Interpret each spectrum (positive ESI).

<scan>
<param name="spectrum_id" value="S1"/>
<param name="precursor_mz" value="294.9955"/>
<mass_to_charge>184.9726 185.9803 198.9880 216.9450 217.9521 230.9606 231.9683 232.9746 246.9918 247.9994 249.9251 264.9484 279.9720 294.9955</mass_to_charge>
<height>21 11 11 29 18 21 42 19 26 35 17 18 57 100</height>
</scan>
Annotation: Reads as inorganic or metal-containing ion. (p = 0.80). Retention time: 9.8 min.

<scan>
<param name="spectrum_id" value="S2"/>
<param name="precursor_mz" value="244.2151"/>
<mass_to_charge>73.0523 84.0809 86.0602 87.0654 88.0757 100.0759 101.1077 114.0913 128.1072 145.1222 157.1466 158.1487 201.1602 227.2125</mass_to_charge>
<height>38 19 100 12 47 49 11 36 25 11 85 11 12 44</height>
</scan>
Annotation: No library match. No formula scored well. Low-mass fragments fit 101.1077 C5H13N2+. Retention time: 9.6 min.

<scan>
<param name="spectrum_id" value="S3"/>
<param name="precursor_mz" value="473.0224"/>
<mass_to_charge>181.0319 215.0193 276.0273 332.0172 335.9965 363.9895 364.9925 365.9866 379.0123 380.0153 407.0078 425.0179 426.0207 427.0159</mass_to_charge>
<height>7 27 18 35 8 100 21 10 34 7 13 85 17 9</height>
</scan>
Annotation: Probably not a sample metabolite as such: iron adduct ion, FeC14H20NO12Na+. (p = 0.61). Retention time: 9.7 min.

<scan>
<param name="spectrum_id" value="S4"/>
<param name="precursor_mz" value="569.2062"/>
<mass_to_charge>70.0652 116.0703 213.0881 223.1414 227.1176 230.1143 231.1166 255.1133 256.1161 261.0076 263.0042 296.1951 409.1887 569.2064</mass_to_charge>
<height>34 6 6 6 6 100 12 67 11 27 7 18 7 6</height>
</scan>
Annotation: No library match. No formula scored well. Low-mass fragments fit 116.0703 C5H10NO2+, 70.0652 C4H8N+. Commonly read as 70.0652 (proline immonium), though other structures fit. Retention time: 9.9 min.

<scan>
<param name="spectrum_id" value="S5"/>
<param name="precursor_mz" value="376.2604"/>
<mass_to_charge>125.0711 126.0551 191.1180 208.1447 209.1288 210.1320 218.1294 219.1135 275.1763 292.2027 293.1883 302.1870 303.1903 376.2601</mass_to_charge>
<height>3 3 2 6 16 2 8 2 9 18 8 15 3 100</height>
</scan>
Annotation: [M+H]+ of C21H33N3O3, probably CC(C)(C)C(=O)Nc1cc(NC(=O)C(C)(C)C)cc(NC(=O)C(C)(C)C)c1. (p = 0.71). Retention time: 9.4 min.
Assigned peaks: 376.2601: precursor; 293.1883: C19H23N3+•; 219.1135: C12H15N2O2+ (C9H19NO lost); 218.1294: C12H16N3O+ (C9H18O2 lost); 209.1288: C11H17N2O2+ (C10H17NO lost); 208.1447: C11H18N3O+ (C10H16O2 lost); 191.1180: C11H15N2O+ (C10H19NO2 lost); 126.0551: C6H8NO2+; 125.0711: C6H9N2O+
Chance of each structure for C21H33N3O3 [M+H]+: CC(C)(C)C(=O)Nc1cc(NC(=O)C(C)(C)C)cc(NC(=O)C(C)(C)C)c1, p=71%; something else, p=29%

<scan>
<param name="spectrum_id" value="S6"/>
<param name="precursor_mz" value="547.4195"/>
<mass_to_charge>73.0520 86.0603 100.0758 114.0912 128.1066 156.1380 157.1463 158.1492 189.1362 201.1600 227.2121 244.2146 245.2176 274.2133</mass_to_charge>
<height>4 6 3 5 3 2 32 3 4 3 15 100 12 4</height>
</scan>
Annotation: Ion formula probably C26H55N6O6+. (p = 0.77). Retention time: 9.4 min.
Assigned peaks: 227.2121: C13H27N2O+; 114.0912: C6H12NO+; 86.0603: C4H8NO+
Chance of each structure for C13H27N3O3 [2M+H]+: Fragin, CCCCCCCC(=O)NCC(C(C)C)[N+]([O-])=NO, p=30%; something else, p=70%

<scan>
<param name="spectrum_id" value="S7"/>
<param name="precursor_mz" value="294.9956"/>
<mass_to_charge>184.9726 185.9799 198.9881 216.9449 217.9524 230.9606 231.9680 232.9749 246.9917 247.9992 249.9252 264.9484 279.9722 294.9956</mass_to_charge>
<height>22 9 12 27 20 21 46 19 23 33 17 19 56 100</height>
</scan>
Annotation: Reads as inorganic or metal-containing ion. (p = 0.80). Retention time: 9.8 min.

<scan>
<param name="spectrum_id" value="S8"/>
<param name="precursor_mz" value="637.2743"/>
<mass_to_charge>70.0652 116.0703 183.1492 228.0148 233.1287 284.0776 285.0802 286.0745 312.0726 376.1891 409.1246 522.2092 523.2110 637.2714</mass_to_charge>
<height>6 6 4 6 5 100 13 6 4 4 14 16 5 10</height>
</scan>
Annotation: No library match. No formula scored well. Low-mass fragments fit 116.0703 C5H10NO2+, 70.0652 C4H8N+. Retention time: 9.8 min.

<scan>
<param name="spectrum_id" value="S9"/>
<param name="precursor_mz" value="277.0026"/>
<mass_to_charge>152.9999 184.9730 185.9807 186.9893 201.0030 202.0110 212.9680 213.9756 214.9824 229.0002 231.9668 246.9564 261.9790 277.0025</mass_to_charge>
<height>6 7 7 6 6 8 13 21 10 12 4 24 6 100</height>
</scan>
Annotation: Likely formula C10H12O3S3 ([M+H]+, ion C10H13O3S3+). (p = 0.98). Retention time: 9.9 min.
Assigned peaks: 277.0025: precursor; 261.9790: C9H10O3S3+•; 214.9824: C8H7O3S2+ (C2H6S lost); 213.9756: C8H6O3S2+•; 212.9680: C8H5O3S2+ (C2H8S lost); 202.0110: C8H10O2S2+•; 201.0030: C8H9O2S2+ (C2H4OS lost); 185.9807: C7H6O2S2+•; 184.9730: C7H5O2S2+ (C3H8OS lost); 152.9999: C7H5O2S+ (C3H8OS2 lost)

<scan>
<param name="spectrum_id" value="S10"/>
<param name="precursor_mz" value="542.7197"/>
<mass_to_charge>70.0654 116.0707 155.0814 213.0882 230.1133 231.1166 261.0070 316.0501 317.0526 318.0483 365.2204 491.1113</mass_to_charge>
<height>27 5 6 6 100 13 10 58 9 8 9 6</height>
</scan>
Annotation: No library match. No formula scored well. Low-mass fragments fit 155.0814 C7H11N2O2+, 70.0654 C4H8N+. Commonly read as 70.0654 (proline immonium), though other structures fit. Retention time: 9.5 min.

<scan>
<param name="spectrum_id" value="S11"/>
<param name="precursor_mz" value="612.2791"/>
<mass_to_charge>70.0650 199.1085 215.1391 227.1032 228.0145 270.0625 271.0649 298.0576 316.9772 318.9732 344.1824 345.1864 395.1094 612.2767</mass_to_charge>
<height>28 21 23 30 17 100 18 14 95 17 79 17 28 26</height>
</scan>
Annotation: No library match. No formula scored well. Low-mass fragments fit 70.0650 C4H8N+. Commonly read as 70.0650 (proline immonium), though other structures fit. Retention time: 9.8 min.

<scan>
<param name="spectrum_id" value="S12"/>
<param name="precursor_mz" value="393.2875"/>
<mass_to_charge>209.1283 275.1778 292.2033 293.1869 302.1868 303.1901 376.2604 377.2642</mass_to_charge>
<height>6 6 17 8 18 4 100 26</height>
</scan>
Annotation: Tentatively CC(C)(C)C(=O)Nc1cc(NC(=O)C(C)(C)C)cc(NC(=O)C(C)(C)C)c1 (C21H33N3O3, [M+NH4]+). (p = 0.51). Retention time: 9.4 min.
Assigned peaks: 376.2604: C21H34N3O3+ (NH3 lost); 302.1868: C19H26O3+•; 292.2033: C18H28O3+•; 209.1283: C11H17N2O2+ (C10H20N2O lost)
Chance of each structure for C21H33N3O3 [M+NH4]+: CC(C)(C)C(=O)Nc1cc(NC(=O)C(C)(C)C)cc(NC(=O)C(C)(C)C)c1, p=51%; N-[3,5-bis(2-methylbutanoylamino)phenyl]-2-methylbutanamide, CCC(C)C(=O)Nc1cc(NC(=O)C(C)CC)cc(NC(=O)C(C)CC)c1, p=5%; something else, p=44%

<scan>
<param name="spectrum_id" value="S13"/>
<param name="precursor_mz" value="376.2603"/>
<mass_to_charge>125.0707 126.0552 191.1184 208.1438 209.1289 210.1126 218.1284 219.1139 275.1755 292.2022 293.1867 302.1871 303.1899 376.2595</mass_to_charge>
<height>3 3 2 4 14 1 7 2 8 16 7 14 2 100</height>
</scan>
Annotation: [M+H]+ of C21H33N3O3, probably CC(C)(C)C(=O)Nc1cc(NC(=O)C(C)(C)C)cc(NC(=O)C(C)(C)C)c1. Class: Benzene and substituted derivatives. (p = 0.71). Retention time: 9.6 min.
Assigned peaks: 376.2595: precursor; 293.1867: C16H25N2O3+ (C5H9N lost); 292.2022: C16H26N3O2+ (*Nc1cc(NC(=O)C(C)(C)C)cc(NC(=O)C(C)(C)C)c1); 275.1755: C16H23N2O2+ (*c1cc(NC(=O)C(C)(C)C)cc(NC(=O)C(C)(C)C)c1); 218.1284: C12H16N3O+ (C9H18O2 lost); 210.1126: C11H16NO3+ (C10H18N2 lost); 209.1289: C11H17N2O2+ (C10H17NO lost); 208.1438: C11H18N3O+ (C10H16O2 lost); 191.1184: C11H15N2O+ (C10H19NO2 lost); 126.0552: C6H8NO2+; 125.0707: C6H9N2O+
Chance of each structure for C21H33N3O3 [M+H]+: CC(C)(C)C(=O)Nc1cc(NC(=O)C(C)(C)C)cc(NC(=O)C(C)(C)C)c1, p=71%; something else, p=29%

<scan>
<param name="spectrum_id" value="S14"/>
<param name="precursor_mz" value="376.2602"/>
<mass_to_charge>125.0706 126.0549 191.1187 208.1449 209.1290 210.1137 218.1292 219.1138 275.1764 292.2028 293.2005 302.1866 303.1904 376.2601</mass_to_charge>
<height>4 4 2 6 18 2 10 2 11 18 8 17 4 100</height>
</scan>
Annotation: Tentatively CC(C)(C)C(=O)Nc1cc(NC(=O)C(C)(C)C)cc(NC(=O)C(C)(C)C)c1 (C21H33N3O3, [M+H]+). Class: Benzene and substituted derivatives. (p = 0.70). Retention time: 9.7 min.
Assigned peaks: 376.2601: precursor; 302.1866: C17H24N3O2+ (C4H10O lost); 293.2005: C20H25N2+ (CH9NO3 lost); 218.1292: C12H16N3O+ (C9H18O2 lost); 209.1290: C11H17N2O2+ (C10H17NO lost); 208.1449: C11H18N3O+ (C10H16O2 lost); 126.0549: C6H8NO2+; 125.0706: C6H9N2O+
Chance of each structure for C21H33N3O3 [M+H]+: CC(C)(C)C(=O)Nc1cc(NC(=O)C(C)(C)C)cc(NC(=O)C(C)(C)C)c1, p=70%; something else, p=30%

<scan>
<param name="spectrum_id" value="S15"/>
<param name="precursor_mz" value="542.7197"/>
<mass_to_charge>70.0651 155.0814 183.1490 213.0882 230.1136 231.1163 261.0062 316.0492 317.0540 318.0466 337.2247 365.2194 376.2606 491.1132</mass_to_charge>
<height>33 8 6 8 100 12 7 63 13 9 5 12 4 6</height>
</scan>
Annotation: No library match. No formula scored well. Low-mass fragments fit 155.0814 C7H11N2O2+, 70.0651 C4H8N+. Commonly read as 70.0651 (proline immonium), though other structures fit. Retention time: 9.5 min.

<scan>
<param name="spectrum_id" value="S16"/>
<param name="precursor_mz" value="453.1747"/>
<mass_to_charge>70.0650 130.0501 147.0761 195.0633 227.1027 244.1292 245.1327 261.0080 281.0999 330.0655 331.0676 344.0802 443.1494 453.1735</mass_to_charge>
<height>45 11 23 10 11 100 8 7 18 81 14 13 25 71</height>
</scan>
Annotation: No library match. No formula scored well. Low-mass fragments fit 147.0761 C5H11N2O3+, 130.0501 C5H8NO3+, 70.0650 C4H8N+. Commonly read as 70.0650 (proline immonium), though other structures fit. Retention time: 9.8 min.

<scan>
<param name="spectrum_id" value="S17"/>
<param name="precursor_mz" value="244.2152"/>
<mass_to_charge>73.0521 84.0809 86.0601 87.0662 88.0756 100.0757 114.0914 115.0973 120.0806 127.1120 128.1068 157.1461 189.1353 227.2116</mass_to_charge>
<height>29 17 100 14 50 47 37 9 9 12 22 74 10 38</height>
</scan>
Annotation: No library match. No formula scored well. Retention time: 9.8 min.

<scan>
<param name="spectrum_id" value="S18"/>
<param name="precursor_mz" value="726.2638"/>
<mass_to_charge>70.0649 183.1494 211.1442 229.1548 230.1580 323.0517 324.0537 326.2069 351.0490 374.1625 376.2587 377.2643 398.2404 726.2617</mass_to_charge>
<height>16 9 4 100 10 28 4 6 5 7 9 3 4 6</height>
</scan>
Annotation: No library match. No formula scored well. Low-mass fragments fit 70.0649 C4H8N+. Commonly read as 70.0649 (proline immonium), though other structures fit. Retention time: 9.5 min.

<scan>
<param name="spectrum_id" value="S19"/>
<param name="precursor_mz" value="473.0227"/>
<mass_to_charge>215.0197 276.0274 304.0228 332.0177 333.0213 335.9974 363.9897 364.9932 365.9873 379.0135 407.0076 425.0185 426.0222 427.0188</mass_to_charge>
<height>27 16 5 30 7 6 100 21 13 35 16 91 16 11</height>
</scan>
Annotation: Probably not a sample metabolite as such: iron adduct ion, FeC14H20NO12Na+. (p = 0.61). Retention time: 9.7 min.

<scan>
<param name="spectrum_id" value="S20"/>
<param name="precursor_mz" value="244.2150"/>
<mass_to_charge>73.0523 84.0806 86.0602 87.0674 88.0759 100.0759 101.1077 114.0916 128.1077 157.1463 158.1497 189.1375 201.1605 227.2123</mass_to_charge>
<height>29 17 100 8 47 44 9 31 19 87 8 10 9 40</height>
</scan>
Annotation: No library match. No formula scored well. Low-mass fragments fit 101.1077 C5H13N2+. Retention time: 9.6 min.

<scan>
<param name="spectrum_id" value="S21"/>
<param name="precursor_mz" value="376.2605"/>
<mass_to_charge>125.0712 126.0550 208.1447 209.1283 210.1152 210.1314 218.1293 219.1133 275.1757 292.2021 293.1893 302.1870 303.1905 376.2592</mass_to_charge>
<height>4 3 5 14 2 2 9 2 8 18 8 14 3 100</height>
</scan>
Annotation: [M+H]+ of C21H33N3O3, probably CC(C)(C)C(=O)Nc1cc(NC(=O)C(C)(C)C)cc(NC(=O)C(C)(C)C)c1. (p = 0.71). Retention time: 9.6 min.
Assigned peaks: 376.2592: precursor; 302.1870: C17H24N3O2+ (C4H10O lost); 292.2021: C16H26N3O2+ (*Nc1cc(NC(=O)C(C)(C)C)cc(NC(=O)C(C)(C)C)c1); 275.1757: C16H23N2O2+ (*c1cc(NC(=O)C(C)(C)C)cc(NC(=O)C(C)(C)C)c1); 219.1133: C12H15N2O2+ (C9H19NO lost); 218.1293: C12H16N3O+ (C9H18O2 lost); 209.1283: C11H17N2O2+ (C10H17NO lost); 208.1447: C11H18N3O+ (C10H16O2 lost); 126.0550: C6H8NO2+; 125.0712: C6H9N2O+
Chance of each structure for C21H33N3O3 [M+H]+: CC(C)(C)C(=O)Nc1cc(NC(=O)C(C)(C)C)cc(NC(=O)C(C)(C)C)c1, p=71%; something else, p=29%

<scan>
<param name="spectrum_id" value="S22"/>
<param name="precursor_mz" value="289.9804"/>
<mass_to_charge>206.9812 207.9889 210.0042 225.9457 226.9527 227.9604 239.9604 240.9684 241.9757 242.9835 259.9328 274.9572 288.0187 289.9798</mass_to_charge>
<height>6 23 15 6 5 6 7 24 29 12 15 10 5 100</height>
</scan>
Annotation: Reads as inorganic or metal-containing ion. (p = 0.80). Retention time: 9.9 min.

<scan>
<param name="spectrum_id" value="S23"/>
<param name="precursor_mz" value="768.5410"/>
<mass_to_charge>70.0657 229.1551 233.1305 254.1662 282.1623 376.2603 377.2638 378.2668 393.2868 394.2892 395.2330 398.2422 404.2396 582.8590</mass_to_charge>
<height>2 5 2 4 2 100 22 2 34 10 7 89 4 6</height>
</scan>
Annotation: Ion formula probably C42H70N7O6+. This ion alone may not settle the call. (p = 0.59). Retention time: 9.5 min.
Assigned peaks: 404.2396: C19H30N7O3+; 395.2330: C24H31N2O3+; 229.1551: C11H21N2O3+

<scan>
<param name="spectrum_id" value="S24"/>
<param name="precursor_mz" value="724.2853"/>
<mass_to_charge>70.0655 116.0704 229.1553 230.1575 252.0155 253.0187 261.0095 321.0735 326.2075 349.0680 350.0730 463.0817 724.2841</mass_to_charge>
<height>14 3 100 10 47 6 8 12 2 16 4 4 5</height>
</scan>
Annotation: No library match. No formula scored well. Low-mass fragments fit 70.0655 C4H8N+. Retention time: 9.8 min.

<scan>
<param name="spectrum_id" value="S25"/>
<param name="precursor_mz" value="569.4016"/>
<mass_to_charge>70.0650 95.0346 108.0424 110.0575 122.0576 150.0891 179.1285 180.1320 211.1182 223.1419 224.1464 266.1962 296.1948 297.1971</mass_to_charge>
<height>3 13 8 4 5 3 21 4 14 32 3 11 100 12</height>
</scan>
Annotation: Ion formula probably C26H54N6NaO6+. (p = 0.76). Retention time: 9.4 min.
Assigned peaks: 296.1948: C13H27N3NaO3+; 223.1419: C10H20N2NaO2+; 122.0576: C5H9NNaO+; 110.0575: C4H9NNaO+; 108.0424: C4H7NNaO+

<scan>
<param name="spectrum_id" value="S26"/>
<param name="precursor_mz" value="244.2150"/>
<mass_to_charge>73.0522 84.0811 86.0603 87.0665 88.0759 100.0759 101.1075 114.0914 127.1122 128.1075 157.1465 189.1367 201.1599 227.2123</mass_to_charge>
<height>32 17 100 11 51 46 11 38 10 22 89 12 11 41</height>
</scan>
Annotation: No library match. No formula scored well. Low-mass fragments fit 101.1075 C5H13N2+. Retention time: 9.5 min.

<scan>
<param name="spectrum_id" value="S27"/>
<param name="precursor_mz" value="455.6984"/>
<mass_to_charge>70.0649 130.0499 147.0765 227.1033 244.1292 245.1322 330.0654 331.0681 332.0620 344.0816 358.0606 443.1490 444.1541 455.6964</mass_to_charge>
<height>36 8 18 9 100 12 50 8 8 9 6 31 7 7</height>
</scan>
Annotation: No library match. No formula scored well. Low-mass fragments fit 147.0765 C5H11N2O3+, 130.0499 C5H8NO3+, 70.0649 C4H8N+. Commonly read as 70.0649 (proline immonium), though other structures fit. Retention time: 9.8 min.

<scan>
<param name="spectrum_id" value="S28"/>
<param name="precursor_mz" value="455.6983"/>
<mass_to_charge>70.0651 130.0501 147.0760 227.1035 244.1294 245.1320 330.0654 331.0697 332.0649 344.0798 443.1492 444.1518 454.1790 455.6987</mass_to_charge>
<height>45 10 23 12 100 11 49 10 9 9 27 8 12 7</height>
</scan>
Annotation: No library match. No formula scored well. Low-mass fragments fit 147.0760 C5H11N2O3+, 130.0501 C5H8NO3+, 70.0651 C4H8N+. Commonly read as 70.0651 (proline immonium), though other structures fit. Retention time: 9.7 min.

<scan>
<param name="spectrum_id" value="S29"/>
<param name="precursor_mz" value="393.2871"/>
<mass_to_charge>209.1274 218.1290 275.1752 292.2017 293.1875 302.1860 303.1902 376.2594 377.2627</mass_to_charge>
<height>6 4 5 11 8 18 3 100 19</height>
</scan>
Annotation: Tentatively CC(C)(C)C(=O)Nc1cc(NC(=O)C(C)(C)C)cc(NC(=O)C(C)(C)C)c1 (C21H33N3O3, [M+NH4]+). (p = 0.51). Retention time: 9.4 min.
Assigned peaks: 376.2594: C21H34N3O3+ (NH3 lost); 292.2017: C16H26N3O2+ (C5H11NO lost); 275.1752: C16H23N2O2+ (C5H14N2O lost); 209.1274: C11H17N2O2+ (C10H20N2O lost)
Chance of each structure for C21H33N3O3 [M+NH4]+: CC(C)(C)C(=O)Nc1cc(NC(=O)C(C)(C)C)cc(NC(=O)C(C)(C)C)c1, p=51%; N-[3,5-bis(2-methylbutanoylamino)phenyl]-2-methylbutanamide, CCC(C)C(=O)Nc1cc(NC(=O)C(C)CC)cc(NC(=O)C(C)CC)c1, p=5%; something else, p=44%

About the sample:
Organism: Burkholderia
MS platform: impact
Genotype: hmgA variant
Strain: Burkholderia cenocepacia K56-2
Extract: solid-phase extraction
Medium: LB
Dataset: Burkholderia trimethoprim LB
